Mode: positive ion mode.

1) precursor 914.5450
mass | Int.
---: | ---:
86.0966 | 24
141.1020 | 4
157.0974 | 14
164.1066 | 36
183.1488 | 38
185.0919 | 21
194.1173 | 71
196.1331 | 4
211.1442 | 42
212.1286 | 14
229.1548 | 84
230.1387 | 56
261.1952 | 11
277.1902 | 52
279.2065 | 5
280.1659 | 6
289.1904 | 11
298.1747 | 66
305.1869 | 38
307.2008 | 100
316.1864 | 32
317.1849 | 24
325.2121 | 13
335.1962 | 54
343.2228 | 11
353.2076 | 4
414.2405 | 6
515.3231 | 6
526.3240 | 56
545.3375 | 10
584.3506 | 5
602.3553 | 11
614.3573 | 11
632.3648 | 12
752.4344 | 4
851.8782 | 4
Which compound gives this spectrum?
Fragments with one fitting formula: 157.0974 C7H13N2O2+, 86.0966 C5H12N+. Often a marker: 86.0966 (leucine or isoleucine immonium); isomers are possible. Retention time: 182 s.

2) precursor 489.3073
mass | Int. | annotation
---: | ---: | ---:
86.0965 | 31 | C5H12N+
116.0705 | 8 | C5H10NO2+
120.0807 | 9 | C8H10N+
166.0861 | 2 | 
183.1492 | 9 | C10H19N2O+
199.1804 | 13 | C11H23N2O+
211.1440 | 7 | C11H19N2O2+
217.1338 | 3 | 
227.1755 | 6 | C12H23N2O2+
229.1544 | 4 | C11H21N2O3+
233.1646 | 3 | 
261.1595 | 3 | 
263.1387 | 100 | C14H19N2O3+
279.1691 | 2 | 
376.2233 | 3 | 
489.3112 | 3 | C26H41N4O5+ (precursor)
Identity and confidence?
Likely formula C26H40N4O5 ([M+H]+, ion C26H41N4O5+). Confidence 0.81. Retention time: 184 s.

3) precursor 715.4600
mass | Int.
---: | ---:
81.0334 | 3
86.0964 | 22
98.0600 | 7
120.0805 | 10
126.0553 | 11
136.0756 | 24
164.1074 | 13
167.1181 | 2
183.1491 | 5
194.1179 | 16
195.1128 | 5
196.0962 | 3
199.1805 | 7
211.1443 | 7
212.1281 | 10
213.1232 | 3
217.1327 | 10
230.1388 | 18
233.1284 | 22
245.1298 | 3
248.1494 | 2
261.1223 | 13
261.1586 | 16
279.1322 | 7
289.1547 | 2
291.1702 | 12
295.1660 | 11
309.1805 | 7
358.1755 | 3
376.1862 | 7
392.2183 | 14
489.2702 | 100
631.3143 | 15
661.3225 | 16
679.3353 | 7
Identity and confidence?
Fragments with one fitting formula: 164.1074 C10H14NO+, 126.0553 C6H8NO2+, 120.0805 C8H10N+, 98.0600 C5H8NO+, 86.0964 C5H12N+. Often a marker: 86.0964 (leucine or isoleucine immonium); isomers are possible. Retention time: 186 s.

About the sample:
Sample origin: Zea mays
Mass spectrometer: Q-Exactive
Preparation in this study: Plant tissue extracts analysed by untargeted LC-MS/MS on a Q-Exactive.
Material: seed
Treatment: uninoculated control
Time: time point T3
Data set: Corn Time Laps II
MassIVE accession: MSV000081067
